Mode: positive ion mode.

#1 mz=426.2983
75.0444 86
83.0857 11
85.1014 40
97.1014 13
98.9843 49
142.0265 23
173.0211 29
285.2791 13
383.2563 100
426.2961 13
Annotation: Tentatively the lipid LPE O-15:0 (C20H44NO6P, [M+H]+). RT 9.9 min.
Peak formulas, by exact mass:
  75.0444: C3H7O2+
  83.0857: C6H11+
  85.1014: C6H13+
  97.1014: C7H13+
  98.9843: H4O4P+
  142.0265: C2H9NO4P+
  173.0211: C3H10O6P+
  285.2791: C18H37O2+
  383.2563: C18H40O6P+
  426.2961: C20H45NO6P+ precursor

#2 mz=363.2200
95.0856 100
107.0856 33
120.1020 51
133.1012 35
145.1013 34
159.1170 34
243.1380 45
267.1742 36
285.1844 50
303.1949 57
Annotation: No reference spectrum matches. Formula: undetermined. By mass alone: 159.1170 C12H15+, 145.1013 C11H13+, 133.1012 C10H13+, 120.1020 C5H14NO2+, 107.0856 C8H11+, 95.0856 C7H11+. RT 9.5 min.

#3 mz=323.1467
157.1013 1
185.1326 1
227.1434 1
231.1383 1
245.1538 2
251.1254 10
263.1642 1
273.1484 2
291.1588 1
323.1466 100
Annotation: Ion formula probably C15H24NaO6+. RT 9.3 min.
Peak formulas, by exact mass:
  157.1013: C12H13+
  185.1326: C14H17+
  231.1383: C15H19O2+
  251.1254: C12H20NaO4+
  323.1466: C15H24NaO6+ precursor

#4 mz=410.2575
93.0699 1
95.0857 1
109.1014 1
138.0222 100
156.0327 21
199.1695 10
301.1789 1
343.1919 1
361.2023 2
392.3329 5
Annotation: C19H40NO6S+; most likely C19H39NO6S as [M+H]+. No structure assigned. A better scan would help confirm this. RT 10.1 min.
Peak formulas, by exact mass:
  138.0222: C3H8NO3S+
  156.0327: C3H10NO4S+
  199.1695: C12H23O2+

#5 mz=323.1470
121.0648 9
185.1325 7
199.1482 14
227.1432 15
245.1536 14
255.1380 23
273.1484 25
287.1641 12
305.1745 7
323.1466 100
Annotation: Ion formula probably C15H24NaO6+. A better scan would help confirm this. RT 9.2 min.

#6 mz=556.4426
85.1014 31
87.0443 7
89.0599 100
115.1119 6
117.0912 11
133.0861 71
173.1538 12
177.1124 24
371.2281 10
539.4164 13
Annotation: [M+NH4]+ of C28H58O9; a weak lead is Octaethylene glycol monododecyl ether, CCCCCCCCCCCCOCCOCCOCCOCCOCCOCCOCCOCCO or something close to it. Class: Organooxygen compounds. RT 10.6 min.
Peak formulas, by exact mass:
  85.1014: C6H13+
  87.0443: C4H7O2+
  89.0599: C4H9O2+
  115.1119: C7H15O+
  117.0912: C6H13O2+
  133.0861: C6H13O3+
  173.1538: C10H21O2+
  177.1124: C8H17O4+
  371.2281: C16H35O9+
  539.4164: C28H59O9+
Ranked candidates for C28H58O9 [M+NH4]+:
  0.58 Octaethylene glycol monododecyl ether, CCCCCCCCCCCCOCCOCCOCCOCCOCCOCCOCCOCCO
  0.42 something else

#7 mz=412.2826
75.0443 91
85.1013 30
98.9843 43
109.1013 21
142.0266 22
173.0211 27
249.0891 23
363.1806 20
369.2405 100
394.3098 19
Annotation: Probably LPE O-14:0, C19H42NO6P, as [M+H]+. RT 9.6 min.
Peak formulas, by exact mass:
  75.0443: C3H7O2+
  85.1013: C6H13+
  98.9843: H4O4P+
  109.1013: C8H13+
  142.0266: C2H9NO4P+
  173.0211: C3H10O6P+
  369.2405: C17H38O6P+

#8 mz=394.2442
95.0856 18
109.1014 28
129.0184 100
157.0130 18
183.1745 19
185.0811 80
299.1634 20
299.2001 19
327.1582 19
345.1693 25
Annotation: C18H36NO8+; most likely C18H32O8 as [M+NH4]+. No structure assigned. Class: Carboxylic acids and derivatives. A better scan would help confirm this. RT 9.5 min.
Peak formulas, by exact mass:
  95.0856: C7H11+
  109.1014: C8H13+
  129.0184: C5H5O4+
  157.0130: C6H5O5+
  183.1745: C12H23O+
  185.0811: C9H13O4+

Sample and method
Source given for the study: environmental samples
MS platform: Q Exactive
Setting: coral reef, Moorea
Extract: solid-phase extraction (PPL)
Material: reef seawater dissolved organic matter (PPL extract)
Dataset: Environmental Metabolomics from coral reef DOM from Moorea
